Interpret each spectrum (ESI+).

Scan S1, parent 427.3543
109.0636 9 C7H9O+, 109.1011 10 C8H13+, 115.0745 8 C6H11O2+, 123.0407 19, 123.0785 15, 137.0943 13, 149.0945 12, 163.1111 13 C11H15O+,
165.0899 100 C10H13O2+, 166.0951 8, 177.0904 15 C11H13O2+, 179.0648 11, 179.1042 11, 181.0809 13, 191.1056 20 C12H15O2+, 195.0981 10,
203.1057 11 C13H15O2+, 205.1219 21 C13H17O2+, 209.0774 14, 223.0923 15, 237.1076 19, 295.1494 14
What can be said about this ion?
Ion formula probably C29H47O2+. This scan alone may not settle the call. Confidence 0.89. tR 519 s.

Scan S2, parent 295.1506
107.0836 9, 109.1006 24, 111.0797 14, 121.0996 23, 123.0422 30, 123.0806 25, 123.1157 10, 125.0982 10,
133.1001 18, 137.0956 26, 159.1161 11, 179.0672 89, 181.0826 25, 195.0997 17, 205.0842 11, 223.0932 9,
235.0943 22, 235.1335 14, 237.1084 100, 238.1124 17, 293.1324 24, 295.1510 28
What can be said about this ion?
Ranked ion formulas (unconfirmed): C14H24NaO5+ 0.08. tR 569 s.

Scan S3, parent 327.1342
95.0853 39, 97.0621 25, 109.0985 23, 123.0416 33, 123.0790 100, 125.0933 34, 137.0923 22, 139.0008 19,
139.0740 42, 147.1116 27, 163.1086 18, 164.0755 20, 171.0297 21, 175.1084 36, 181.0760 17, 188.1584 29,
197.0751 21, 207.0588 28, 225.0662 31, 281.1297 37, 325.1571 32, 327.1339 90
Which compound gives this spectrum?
Neutral losses: CH2O2 to 281.1297, C6H10O4 to 181.0760. By mass alone: 147.1116 C6H15N2O2+. tR 336 s.

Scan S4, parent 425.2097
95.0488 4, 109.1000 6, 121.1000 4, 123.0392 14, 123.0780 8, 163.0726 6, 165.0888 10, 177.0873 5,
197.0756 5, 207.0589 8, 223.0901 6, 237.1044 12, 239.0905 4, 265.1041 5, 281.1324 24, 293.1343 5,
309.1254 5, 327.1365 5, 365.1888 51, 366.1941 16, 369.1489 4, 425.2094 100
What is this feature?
Neutral losses: C2H4O2 to 365.1888. Ranked ion formulas (unconfirmed): C21H33N2O5S+ 0.15. tR 475 s.

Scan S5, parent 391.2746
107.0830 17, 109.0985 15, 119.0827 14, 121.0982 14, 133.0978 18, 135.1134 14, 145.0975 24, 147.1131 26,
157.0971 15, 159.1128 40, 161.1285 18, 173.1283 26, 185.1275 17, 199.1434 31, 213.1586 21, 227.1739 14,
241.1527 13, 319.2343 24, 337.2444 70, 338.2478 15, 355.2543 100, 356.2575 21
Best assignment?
Neutral losses: 2 H2O to 355.2543, 3 H2O to 337.2444. Ranked ion formulas (unconfirmed): C18H39N4O3S+ 0.09. tR 364 s.

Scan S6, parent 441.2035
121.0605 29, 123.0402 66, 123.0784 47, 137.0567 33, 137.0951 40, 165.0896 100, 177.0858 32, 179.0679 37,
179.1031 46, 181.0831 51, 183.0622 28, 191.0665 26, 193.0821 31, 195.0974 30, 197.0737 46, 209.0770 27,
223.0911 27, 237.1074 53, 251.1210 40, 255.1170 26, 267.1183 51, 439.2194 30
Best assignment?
No confident match or formula. tR 472 s.

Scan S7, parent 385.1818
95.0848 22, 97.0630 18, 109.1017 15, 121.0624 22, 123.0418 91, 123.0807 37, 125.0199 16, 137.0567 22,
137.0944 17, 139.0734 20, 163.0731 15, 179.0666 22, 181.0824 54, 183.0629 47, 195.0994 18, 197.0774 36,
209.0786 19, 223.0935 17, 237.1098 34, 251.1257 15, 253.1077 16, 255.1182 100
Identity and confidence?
By mass alone: 109.1017 C8H13+. tR 597 s.

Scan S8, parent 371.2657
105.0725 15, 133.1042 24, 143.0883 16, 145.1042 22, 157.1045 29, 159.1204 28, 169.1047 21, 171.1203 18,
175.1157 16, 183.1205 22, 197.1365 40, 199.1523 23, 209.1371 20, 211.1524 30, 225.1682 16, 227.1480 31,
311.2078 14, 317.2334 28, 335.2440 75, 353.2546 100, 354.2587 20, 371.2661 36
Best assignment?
Neutral losses: H2O to 353.2546, 2 H2O to 335.2440, 3 H2O to 317.2334. tR 322 s.

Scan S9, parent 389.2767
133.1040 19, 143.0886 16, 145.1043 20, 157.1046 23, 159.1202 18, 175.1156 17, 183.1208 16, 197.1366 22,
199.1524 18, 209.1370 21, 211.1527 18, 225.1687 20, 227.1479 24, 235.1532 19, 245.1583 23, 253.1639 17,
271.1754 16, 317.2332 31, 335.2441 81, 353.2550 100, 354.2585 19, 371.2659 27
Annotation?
Neutral losses: H2O to 371.2659, 2 H2O to 353.2550, 3 H2O to 335.2441. tR 321 s.

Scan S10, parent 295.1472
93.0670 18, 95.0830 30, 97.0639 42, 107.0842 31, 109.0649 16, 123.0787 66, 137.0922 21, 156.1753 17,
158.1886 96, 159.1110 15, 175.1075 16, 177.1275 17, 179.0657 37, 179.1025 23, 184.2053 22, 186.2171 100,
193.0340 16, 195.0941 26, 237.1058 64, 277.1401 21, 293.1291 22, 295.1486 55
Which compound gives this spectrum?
Unknown. tR 445 s.

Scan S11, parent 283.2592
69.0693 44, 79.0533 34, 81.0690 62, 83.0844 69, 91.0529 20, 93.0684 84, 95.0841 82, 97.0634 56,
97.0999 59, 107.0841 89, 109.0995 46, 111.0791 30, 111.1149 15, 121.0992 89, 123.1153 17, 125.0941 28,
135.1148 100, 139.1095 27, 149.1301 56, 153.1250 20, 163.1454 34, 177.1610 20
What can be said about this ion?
By mass alone: 97.0999 C7H13+, 83.0844 C6H11+, 69.0693 C5H9+. tR 455 s.

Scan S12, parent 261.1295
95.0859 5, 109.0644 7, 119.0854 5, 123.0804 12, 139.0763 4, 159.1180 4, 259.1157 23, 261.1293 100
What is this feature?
Ion formula probably C19H17O+. This scan alone may not settle the call. tR 567 s.

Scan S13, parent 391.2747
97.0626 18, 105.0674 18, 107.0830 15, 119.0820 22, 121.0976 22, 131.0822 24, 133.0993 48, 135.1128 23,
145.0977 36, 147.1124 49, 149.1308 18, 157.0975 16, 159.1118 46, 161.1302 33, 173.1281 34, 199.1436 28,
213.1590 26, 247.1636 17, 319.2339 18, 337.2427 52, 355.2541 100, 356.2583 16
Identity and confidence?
Neutral losses: 2 H2O to 355.2541, 3 H2O to 337.2427. tR 358 s.

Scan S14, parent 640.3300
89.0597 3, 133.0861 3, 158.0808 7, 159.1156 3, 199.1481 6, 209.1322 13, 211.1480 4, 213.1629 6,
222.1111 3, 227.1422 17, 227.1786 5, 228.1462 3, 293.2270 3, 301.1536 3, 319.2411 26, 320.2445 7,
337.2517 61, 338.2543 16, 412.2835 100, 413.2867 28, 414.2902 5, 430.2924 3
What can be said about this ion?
Ranked ion formulas (unconfirmed): C39H46NO7+ 0.11. tR 327 s.

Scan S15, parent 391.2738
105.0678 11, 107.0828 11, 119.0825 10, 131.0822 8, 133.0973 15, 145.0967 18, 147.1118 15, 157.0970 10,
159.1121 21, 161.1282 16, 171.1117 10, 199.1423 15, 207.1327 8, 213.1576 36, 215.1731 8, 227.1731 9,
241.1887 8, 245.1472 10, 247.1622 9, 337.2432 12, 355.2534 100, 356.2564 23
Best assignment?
Neutral losses: 2 H2O to 355.2534, 3 H2O to 337.2432. By mass alone: 147.1118 C6H15N2O2+. tR 345 s.

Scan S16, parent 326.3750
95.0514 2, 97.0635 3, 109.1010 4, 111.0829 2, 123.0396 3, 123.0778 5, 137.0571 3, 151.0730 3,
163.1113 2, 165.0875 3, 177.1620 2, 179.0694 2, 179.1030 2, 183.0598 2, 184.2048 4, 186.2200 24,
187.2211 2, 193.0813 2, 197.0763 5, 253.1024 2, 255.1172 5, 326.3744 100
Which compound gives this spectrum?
No confident match or formula. tR 488 s.

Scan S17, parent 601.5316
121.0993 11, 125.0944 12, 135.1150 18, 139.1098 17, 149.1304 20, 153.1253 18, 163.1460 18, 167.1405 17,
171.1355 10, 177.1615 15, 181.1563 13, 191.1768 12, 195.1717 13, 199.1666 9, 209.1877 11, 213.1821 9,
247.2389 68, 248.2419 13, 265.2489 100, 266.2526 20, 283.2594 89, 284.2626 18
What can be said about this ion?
Unassigned. tR 456 s.

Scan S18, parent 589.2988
97.0644 5 C6H9O+, 123.0417 8, 123.0796 4, 181.0839 10, 183.0639 5, 195.0982 6 C6H15N2O5+, 197.0790 9, 209.0767 5 C6H13N2O6+,
223.0953 5 C12H15O4+, 251.1248 6 C9H19N2O6+, 255.1193 8 C20H15+, 267.1203 5, 299.1367 12, 301.1540 100 C17H21N2O3+, 302.1580 16, 313.1646 4,
323.1424 5 C24H19O+, 325.1600 5 C24H21O+, 329.1554 13 C23H21O2+, 341.1576 5, 587.3050 5, 587.4507 11
Identity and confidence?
Ion formula probably C33H41N4O6+. This scan alone may not settle the call. Confidence 0.70. tR 568 s.
Chance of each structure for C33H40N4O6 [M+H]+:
- CCC1=C(C)C(=Cc2[nH]c(Cc3[nH]c(C=C4NC(=O)C(CC)=C4C)c(C)c3CCC(=O)O)c(CCC(=O)O)c2C)NC1=O 16%
- CCC1=C(C)C(=Cc2[nH]c(Cc3[nH]c(C=C4NC(=O)C(C)=C4CC)c(C)c3CCC(=O)O)c(CCC(=O)O)c2C)NC1=O 12%
- CCC1=C(C)C(=O)N=C1Cc1[nH]c(Cc2[nH]c(CC3=NC(=O)C(C)=C3CC)c(C)c2CCC(=O)O)c(CCC(=O)O)c1C 4%
- something else 68%

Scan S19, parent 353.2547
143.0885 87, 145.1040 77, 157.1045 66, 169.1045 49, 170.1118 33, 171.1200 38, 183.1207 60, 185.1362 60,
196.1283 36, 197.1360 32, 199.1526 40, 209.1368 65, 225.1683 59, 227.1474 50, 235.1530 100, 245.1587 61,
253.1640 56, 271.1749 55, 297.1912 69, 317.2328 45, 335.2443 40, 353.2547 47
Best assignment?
Neutral losses: H2O to 335.2443, 2 H2O to 317.2328, C4H8 to 297.1912. tR 321 s.

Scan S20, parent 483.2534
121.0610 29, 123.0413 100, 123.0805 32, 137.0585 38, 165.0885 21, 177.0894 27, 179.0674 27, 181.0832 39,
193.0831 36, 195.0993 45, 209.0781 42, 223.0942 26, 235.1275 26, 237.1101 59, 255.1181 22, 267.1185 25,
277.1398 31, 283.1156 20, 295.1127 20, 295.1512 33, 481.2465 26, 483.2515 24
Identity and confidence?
Unknown. tR 589 s.

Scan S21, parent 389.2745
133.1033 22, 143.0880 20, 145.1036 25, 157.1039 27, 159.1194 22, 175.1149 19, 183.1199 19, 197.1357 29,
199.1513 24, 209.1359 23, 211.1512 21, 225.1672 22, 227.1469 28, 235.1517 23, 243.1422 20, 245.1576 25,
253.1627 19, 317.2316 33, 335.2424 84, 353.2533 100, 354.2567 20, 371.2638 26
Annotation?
Neutral losses: H2O to 371.2638, 2 H2O to 353.2533, 3 H2O to 335.2424. Ranked ion formulas (unconfirmed): C21H41O4S+ 0.12. tR 323 s.

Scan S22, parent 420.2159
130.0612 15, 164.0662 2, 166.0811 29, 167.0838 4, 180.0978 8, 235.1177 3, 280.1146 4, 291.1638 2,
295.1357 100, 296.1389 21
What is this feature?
Ranked ion formulas (unconfirmed): C18H34N3O6S+ 0.09. tR 331 s.

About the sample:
Organism or sample type: Homo sapiens
Mass spectrometer: maXis
Study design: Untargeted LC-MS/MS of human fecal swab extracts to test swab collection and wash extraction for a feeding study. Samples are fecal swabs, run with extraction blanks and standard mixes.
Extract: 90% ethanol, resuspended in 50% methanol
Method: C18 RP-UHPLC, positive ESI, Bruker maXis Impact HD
Material: feces (swab extract)
Study: feeding study
